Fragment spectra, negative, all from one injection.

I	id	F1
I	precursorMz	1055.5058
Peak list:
85.0294|87 [C4H5O2-] 87.0087|32 [C3H3O3-] 89.0244|72 [C3H5O3-] 95.0138|55 [C5H3O2-]
96.9600|121 98.9559|35 101.0244|101 [C4H5O3-] 113.0244|111 [C5H5O3-]
131.0349|48 [C5H7O4-] 161.0454|57 [C6H9O5-] 221.0663|62 [C8H13O7-] 421.3108|53 [C29H41O2-]
423.3265|84 [C29H43O2-] 1055.5059|999 [precursor]
Assignment: Ion C52H79O22-, likely [M-H]- of C52H80O22; structure open. Confidence 0.85. Collision energy 27.5.

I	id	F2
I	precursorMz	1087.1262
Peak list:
125.0245|108 [C6H5O3-] 161.0243|140 [C9H5O3-] 175.0399|111 [C10H7O3-] 203.0348|204 [C11H7O4-]
229.0140|197 231.0296|228 [C12H7O5-] 245.0089|119 249.0399|409
257.0090|152 275.0195|785 [C13H7O7-] 300.9987|999 407.0395|164
559.0875|465 1025.1266|124 [C48H33O26- (CH2O3 lost)]
Assignment: Ion formula probably C49H35O29-. Confidence 0.59. Collision energy 27.5.

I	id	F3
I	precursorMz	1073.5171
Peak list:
83.0138|30 [C4H3O2-] 85.0295|86 [C4H5O2-] 87.0087|24 [C3H3O3-] 89.0244|78 [C3H5O3-]
95.0138|44 [C5H3O2-] 99.0087|25 [C4H3O3-] 101.0244|88 [C4H5O3-] 113.0244|104 [C5H5O3-]
131.0349|80 [C5H7O4-] 149.0454|17 [C5H9O5-] 191.0560|67 [C7H11O6-] 439.3211|66 [C29H43O3-]
441.3368|29 [C29H45O3-] 1073.5156|999 [precursor]
Assignment: Tentatively CC1(C)CCC2(O)C(=O)CC3(C)C(=CCC4C5(C)CCC(OC6OC(C(=O)O)C(O)C(OC7OC(CO)C(O)C(O)C7OC7OCC(O)C(O)C7O)C6OC6OC(CO)C(O)C(O)C6O)C(C)(C)C5CCC43C)C2C1 or a related isomer (C52H82O23, [M-H]-). Confidence 0.52. Collision energy 27.5.

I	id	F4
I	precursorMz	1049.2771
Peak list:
107.0138|115 119.0502|60 [C8H7O-] 121.0295|88 [C7H5O2-] 151.0035|471
178.9984|237 227.0349|64 [C13H7O4-] 243.0295|143 [C13H7O5-] 255.0296|292
271.0245|761 299.0194|210 300.0272|784 [C15H8O7-•] 301.0348|872
903.2407|104 1049.2767|999 [precursor]
Assignment: Ion C47H53O27-, likely [M-H]- of C47H54O27; structure open. Likely class: Flavonoids. Confidence 0.98. Collision energy 27.5.

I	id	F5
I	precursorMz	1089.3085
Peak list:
117.0346|98 [C8H5O-] 145.0294|220 [C9H5O2-] 151.0036|57 163.0400|49 [C9H7O3-]
227.0348|68 [C13H7O4-] 229.0504|120 [C13H9O4-] 255.0297|84 257.0452|75 [C14H9O5-]
284.0324|51 285.0402|999 [C15H9O6-] 286.0435|45 761.2495|46 [C40H41O15-]
803.2607|197 [C35H47O21-] 1089.3076|142 [precursor]
Assignment: Tentatively CC(=O)OC1C(C)OC(Oc2cc(O)c3c(=O)c(OC4OC(COC5OC(C)C(OC(=O)C=Cc6ccc(O)cc6)C(OC6OC(CO)C(O)C(O)C6O)C5O)C(O)C(O)C4O)c(-c4ccc(O)cc4)oc3c2)C(O)C1O or a related isomer (C50H58O27, [M-H]-). Likely class: Flavonoids. Confidence 0.51. Collision energy 27.5.
Candidates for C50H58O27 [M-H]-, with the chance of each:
- CC(=O)OC1C(C)OC(Oc2cc(O)c3c(=O)c(OC4OC(COC5OC(C)C(OC(=O)C=Cc6ccc(O)cc6)C(OC6OC(CO)C(O)C(O)C6O)C5O)C(O)C(O)C4O)c(-c4ccc(O)cc4)oc3c2)C(O)C1O 0.38
- CC(=O)OC1C(C)OC(Oc2cc(O)c3c(=O)c(OC4OC(COC5OC(C)C(O)C(OC6OC(CO)C(O)C(O)C6O)C5OC(=O)C=Cc5ccc(O)cc5)C(O)C(O)C4O)c(-c4ccc(O)cc4)oc3c2)C(O)C1O 0.16
- CC(=O)OC1C(O)C(OCC2OC(Oc3c(-c4ccc(OC5OC(CO)C(O)C(O)C5O)cc4)oc4cc(O)cc(O)c4c3=O)C(O)C(O)C2O)OC(C)C1OC1OC(C)C(OC(=O)C=Cc2ccc(O)cc2)C(O)C1O (in silico) 0.04
- other 0.42

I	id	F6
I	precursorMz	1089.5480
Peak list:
83.0138|27 [C4H3O2-] 85.0295|83 [C4H5O2-] 87.0087|26 [C3H3O3-] 89.0244|72 [C3H5O3-]
95.0138|45 [C5H3O2-] 99.0087|25 [C4H3O3-] 101.0244|90 [C4H5O3-] 113.0244|110 [C5H5O3-]
131.0349|72 [C5H7O4-] 161.0453|26 [C6H9O5-] 191.0559|45 [C7H11O6-] 221.0664|24 [C8H13O7-]
455.3527|42 [C30H47O3-] 1089.5471|999 [precursor]
Assignment: Tentatively CC1(C)CCC2(CO)C(O)CC3(C)C(=CCC4C5(C)CCC(OC6OC(C(=O)O)C(O)C(OC7OCC(O)C(O)C7OC7OC(CO)C(O)C(O)C7O)C6OC6OC(CO)C(O)C(O)C6O)C(C)(C)C5CCC43C)C2C1 or a related isomer (C53H86O23, [M-H]-). Likely class: Prenol lipids. Confidence 0.50. Collision energy 27.5.

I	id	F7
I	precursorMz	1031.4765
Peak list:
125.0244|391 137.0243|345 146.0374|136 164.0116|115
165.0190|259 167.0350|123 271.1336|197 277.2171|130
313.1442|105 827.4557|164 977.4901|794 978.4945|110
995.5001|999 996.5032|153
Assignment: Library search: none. No confident formula. Losses from the precursor: HCl to 995.5001. Low-mass fragments fit 125.0244 C6H5O3-. Collision energy 27.5.

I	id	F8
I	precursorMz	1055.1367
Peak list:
229.0141|142 231.0296|170 [C12H7O5-] 249.0401|227 [C12H9O6-] 275.0195|543 [C13H7O7-]
299.0194|999 299.9907|139 300.9990|709 315.0144|284
341.0296|265 343.0091|308 421.0409|189 [C18H13O12-] 703.0581|306 [C33H19O18-]
721.0673|466 [C33H21O19-] 765.0567|983
Assignment: Tentatively O=C1OCC(O)C(C2OC(=O)c3cc(O)c(O)c(O)c3-c3c(O)c(O)c(O)c4c3C(=O)OC2C4c2c(O)cc(O)c3c2OC(c2ccc(O)c(O)c2)C(O)C3)OC(=O)c2cc(O)c(O)c(O)c2-c2c1cc(O)c(O)c2O or a related isomer (C49H36O27, [M-H]-). Confidence 0.52. Collision energy 27.5.
Candidates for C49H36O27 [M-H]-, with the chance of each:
- O=C1OCC(O)C(C2OC(=O)c3cc(O)c(O)c(O)c3-c3c(O)c(O)c(O)c4c3C(=O)OC2C4c2c(O)cc(O)c3c2OC(c2ccc(O)c(O)c2)C(O)C3)OC(=O)c2cc(O)c(O)c(O)c2-c2c1cc(O)c(O)c2O 0.39
- O=C1OCC(O)C(C2OC(=O)c3cc(O)c(O)c(O)c3-c3c(O)c(O)c(O)c4c3C(=O)OC2C4c2c(O)cc3c(c2O)CC(O)C(c2ccc(O)c(O)c2)O3)OC(=O)c2cc(O)c(O)c(O)c2-c2c1cc(O)c(O)c2O 0.07
- other 0.54

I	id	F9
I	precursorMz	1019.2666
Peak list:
107.0138|122 119.0502|58 [C8H7O-] 121.0294|94 [C7H5O2-] 151.0035|461
178.9985|225 227.0347|58 [C13H7O4-] 243.0296|139 [C13H7O5-] 255.0296|312
271.0244|766 299.0192|198 300.0272|757 [C15H8O7-•] 301.0348|895
873.2287|98 [C44H41O19- (C2H10O7 lost)] 1019.2663|999 [precursor]
Assignment: Ion C46H51O26-, likely [M-H]- of C46H52O26; structure open. Confidence 0.97. Collision energy 27.5.

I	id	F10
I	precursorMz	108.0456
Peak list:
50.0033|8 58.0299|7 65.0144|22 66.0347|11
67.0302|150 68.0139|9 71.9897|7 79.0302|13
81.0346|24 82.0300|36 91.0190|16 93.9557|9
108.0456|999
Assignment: Ion C6H6NO-, likely [M-H]- of C6H7NO; structure open. Collision energy 27.5.

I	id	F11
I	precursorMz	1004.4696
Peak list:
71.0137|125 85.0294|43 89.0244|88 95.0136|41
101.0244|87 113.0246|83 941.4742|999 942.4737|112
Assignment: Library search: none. No confident formula. Low-mass fragments fit 113.0246 C5H5O3-, 101.0244 C4H5O3-, 89.0244 C3H5O3-, 71.0137 C3H3O2-. Collision energy 27.5.

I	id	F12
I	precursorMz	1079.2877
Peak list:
107.0139|116 119.0502|58 [C8H7O-] 121.0295|80 [C7H5O2-] 151.0036|426
178.9985|220 227.0348|58 [C13H7O4-] 243.0295|134 [C13H7O5-] 255.0297|299
271.0245|759 299.0195|208 300.0273|714 [C15H8O7-•] 301.0349|763 [C15H9O7-]
933.2517|85 [C39H49O26- (C9H6O2 lost)] 1079.2875|999 [precursor]
Assignment: Tentatively CC1OC(OCC2OC(Oc3c(-c4ccc(O)c(O)c4)oc4cc(O)cc(O)c4c3=O)C(OC(=O)C=Cc3ccc(O)cc3)C(OC3OC(CO)C(O)C(O)C3O)C2O)C(O)C(OC2OC(CO)C(O)C(O)C2O)C1O or a related isomer (C48H56O28, [M-H]-). Likely class: Flavonoids. Confidence 0.52. Collision energy 27.5.
Candidates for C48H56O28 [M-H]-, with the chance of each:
- CC1OC(OCC2OC(Oc3c(-c4ccc(O)c(O)c4)oc4cc(O)cc(O)c4c3=O)C(OC(=O)C=Cc3ccc(O)cc3)C(OC3OC(CO)C(O)C(O)C3O)C2O)C(O)C(OC2OC(CO)C(O)C(O)C2O)C1O 0.11
- other 0.89

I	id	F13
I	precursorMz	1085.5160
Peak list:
85.0295|71 [C4H5O2-] 87.0087|34 [C3H3O3-] 89.0244|71 [C3H5O3-] 95.0138|51 [C5H3O2-]
101.0244|112 [C4H5O3-] 113.0244|107 [C5H5O3-] 119.0349|25 [C4H7O4-] 131.0349|38 [C5H7O4-]
161.0454|62 [C6H9O5-] 221.0665|73 [C8H13O7-] 419.2956|25 [C29H39O2-] 421.3106|51 [C29H41O2-]
423.3265|38 [C29H43O2-] 1085.5160|999 [precursor]
Assignment: Tentatively CC1(C)CCC2=C(C1)C1=CCC3C4(C)CCC(OC5OC(C(=O)O)C(O)C(OC6OC(CO)C(O)C(O)C6OC6OC(CO)C(O)C(O)C6O)C5OC5OC(CO)C(O)C(O)C5O)C(C)(C)C4CCC3(C)C1(C)CC2=O or a related isomer (C53H82O23, [M-H]-). Confidence 0.50. Collision energy 27.5.
Candidates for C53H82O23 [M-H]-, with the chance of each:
- CC1(C)CCC2=C(C1)C1=CCC3C4(C)CCC(OC5OC(C(=O)O)C(O)C(OC6OC(CO)C(O)C(O)C6OC6OC(CO)C(O)C(O)C6O)C5OC5OC(CO)C(O)C(O)C5O)C(C)(C)C4CCC3(C)C1(C)CC2=O 0.18
- other 0.82

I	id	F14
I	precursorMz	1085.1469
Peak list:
123.0089|107 125.0244|115 [C6H5O3-] 175.0398|110 [C10H7O3-] 177.0192|101 [C9H5O4-]
203.0348|277 [C11H7O4-] 229.0141|218 231.0296|315 [C12H7O5-] 245.0088|115
249.0398|490 257.0088|156 275.0195|999 [C13H7O7-] 300.9987|980
421.0409|97 [C18H13O12-] 619.1085|99 [C31H23O14-]
Assignment: Ion formula probably C50H37O28-. Likely class: Tannins. Confidence 0.75. Collision energy 27.5.

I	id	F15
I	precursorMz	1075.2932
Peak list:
117.0346|99 [C8H5O-] 145.0294|251 [C9H5O2-] 151.0036|57 163.0400|51 [C9H7O3-]
187.0398|42 [C11H7O3-] 227.0347|78 [C13H7O4-] 229.0503|124 [C13H9O4-] 255.0297|92
257.0453|78 [C14H9O5-] 284.0325|55 285.0402|999 [C15H9O6-] 747.2350|63 [C32H43O20-]
789.2453|190 [C34H45O21-] 1075.2905|152 [precursor]
Assignment: Ion formula probably C49H55O27-. Likely class: Flavonoids. Confidence 0.75. Collision energy 27.5.

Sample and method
Study organism: Camellia sinensis
MS platform: Q Exactive
Data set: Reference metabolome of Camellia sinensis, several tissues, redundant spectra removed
